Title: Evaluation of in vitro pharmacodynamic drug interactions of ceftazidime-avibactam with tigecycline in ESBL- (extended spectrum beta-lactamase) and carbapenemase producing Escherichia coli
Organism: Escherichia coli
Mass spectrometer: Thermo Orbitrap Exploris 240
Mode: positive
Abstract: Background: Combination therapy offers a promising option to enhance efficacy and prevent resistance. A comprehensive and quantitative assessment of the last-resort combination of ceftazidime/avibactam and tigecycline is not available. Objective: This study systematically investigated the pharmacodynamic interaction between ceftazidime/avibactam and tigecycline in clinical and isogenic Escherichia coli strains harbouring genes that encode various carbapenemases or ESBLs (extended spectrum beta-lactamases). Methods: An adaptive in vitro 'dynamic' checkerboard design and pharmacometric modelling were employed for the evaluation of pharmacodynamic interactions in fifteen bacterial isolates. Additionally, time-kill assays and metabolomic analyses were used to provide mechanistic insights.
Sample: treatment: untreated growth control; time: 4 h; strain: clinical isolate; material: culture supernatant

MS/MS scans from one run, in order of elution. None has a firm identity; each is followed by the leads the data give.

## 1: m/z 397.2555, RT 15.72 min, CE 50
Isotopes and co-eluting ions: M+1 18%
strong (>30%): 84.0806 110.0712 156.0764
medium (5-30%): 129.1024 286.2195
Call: [M+H]+ of C18H32N6O4; a weak lead is CC(C)CC(NC(=O)C(N)CCCCN)C(=O)NC(Cc1cnc[nH]1)C(=O)O or something close to it. Likely class: Polypeptides.
Candidates for C18H32N6O4 [M+H]+, with the chance of each: CC(C)CC(NC(=O)C(N)CCCCN)C(=O)NC(Cc1cnc[nH]1)C(=O)O (0.08); CCC(C)C(NC(=O)C(N)CCCCN)C(=O)NC(Cc1cnc[nH]1)C(=O)O (0.08); none of these (0.84)
Peaks: 84.0806: C5H10N+; 110.0712: C5H8N3+; 129.1024: C6H13N2O+; 156.0764: C6H10N3O2+

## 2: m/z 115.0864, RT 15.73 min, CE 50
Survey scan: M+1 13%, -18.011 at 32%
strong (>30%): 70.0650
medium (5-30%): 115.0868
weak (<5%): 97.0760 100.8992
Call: Composition C5H11N2O+; not identified further. Likely class: Carboxylic acids and derivatives.
Candidates, with the chance of each: Ornithine, NCCCC(N)C(=O)O as [M+H-H2O]+ (0.30); prolinamide, NC(=O)C1CCCN1 as [M+H]+ (0.07); 3-aminopiperidin-2-one, NC1CCCNC1=O as [M+H]+ (0.04); none of these (0.59)
Peaks: 70.0650: C4H8N+ loss of CH3NO; 115.0868: C5H11N2O+ (precursor)

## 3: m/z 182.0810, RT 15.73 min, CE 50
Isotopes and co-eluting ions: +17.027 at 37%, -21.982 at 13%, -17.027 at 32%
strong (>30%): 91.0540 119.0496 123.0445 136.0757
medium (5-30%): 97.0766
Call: [M+H]+ of C9H11NO3; a weak lead is Tyrosine, NC(Cc1ccc(O)cc1)C(=O)O or something close to it.
Candidates for C9H11NO3 [M+H]+, with the chance of each: Tyrosine, NC(Cc1ccc(O)cc1)C(=O)O (0.43); o-Tyrosine, NC(Cc1ccccc1O)C(=O)O (0.04); 3-Hydroxyphenylalanine, NC(Cc1cccc(O)c1)C(=O)O (0.04); none of these (0.49)
Peaks: 91.0540: C7H7+ loss of C2H5NO3; 119.0496: C8H7O+ loss of CH5NO2; 123.0445: C7H7O2+ loss of C2H5NO; 136.0757: C8H10NO+ loss of CH2O2

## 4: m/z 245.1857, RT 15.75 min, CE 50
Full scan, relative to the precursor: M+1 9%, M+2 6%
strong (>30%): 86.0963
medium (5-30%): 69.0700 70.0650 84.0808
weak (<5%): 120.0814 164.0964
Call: [M+H]+ of C12H24N2O3; a weak lead is H-Leu-Ile-OH, CCC(C)C(NC(=O)C(N)CC(C)C)C(=O)O or something close to it.
Peaks: 69.0700: C5H9+ loss of C7H16N2O3; 70.0650: C4H8N+ loss of C8H17NO3; 84.0808: C5H10N+ loss of C7H15NO3; 86.0963: C5H12N+ loss of C7H13NO3

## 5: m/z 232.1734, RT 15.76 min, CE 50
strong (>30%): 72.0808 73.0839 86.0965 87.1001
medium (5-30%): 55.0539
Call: [M+H]+ of C11H22N2O3; a weak lead is ValylIsoleucine, CCC(C)C(NC(=O)C(N)C(C)C)C(=O)O or something close to it. Likely class: Carboxylic acids and derivatives. What was isolated is the M+1 isotope of that ion.

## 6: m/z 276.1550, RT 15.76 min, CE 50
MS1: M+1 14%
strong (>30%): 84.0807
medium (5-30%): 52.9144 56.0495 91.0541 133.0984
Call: C11H22N3O5+; most likely C11H21N3O5 as [M+H]+. No structure assigned. Likely class: Carboxylic acids and derivatives. This scan alone may not settle the call.
Candidates for C11H21N3O5 [M+H]+, with the chance of each: lysylglutamic acid, NCCCCC(N)C(=O)NC(CCC(=O)O)C(=O)O (0.48); gamma-Glutamyllysine, NCCCCC(NC(=O)CCC(N)C(=O)O)C(=O)O (0.03); none of these (0.49)
Peaks: 56.0495: C3H6N+; 84.0807: C5H10N+ loss of C6H12N2O5; 91.0541: C7H7+ loss of C4H15N3O5

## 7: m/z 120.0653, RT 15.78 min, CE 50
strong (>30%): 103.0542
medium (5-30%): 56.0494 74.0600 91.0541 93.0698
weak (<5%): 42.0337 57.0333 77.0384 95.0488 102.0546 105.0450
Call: Composition C4H10NO3+; not identified further. The spectrum may be mixed.

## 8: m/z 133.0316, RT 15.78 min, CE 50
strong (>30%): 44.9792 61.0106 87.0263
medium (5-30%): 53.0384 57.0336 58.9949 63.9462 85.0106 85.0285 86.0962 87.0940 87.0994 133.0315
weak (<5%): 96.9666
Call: C5H9O2S+; most likely C5H8O2S as [M+H]+. No structure assigned. The spectrum may be mixed.
Candidates for C5H8O2S [M+H]+, with the chance of each: 3-methylsulfanyloxolan-2-one, CSC1CCOC1=O (0.19); none of these (0.81)
Peaks: 44.9792: CHS+ loss of C4H8O2; 53.0384: C4H5+ loss of CH4O2S; 57.0336: C3H5O+ loss of C2H4OS; 58.9949: C2H3S+ loss of C3H6O2; 61.0106: C2H5S+ loss of C3H4O2; 85.0106: C4H5S+ loss of CH4O2; 85.0285: C4H5O2+ loss of CH4S; 87.0263: C4H7S+ loss of CH2O2; 133.0315: C5H9O2S+ (precursor)
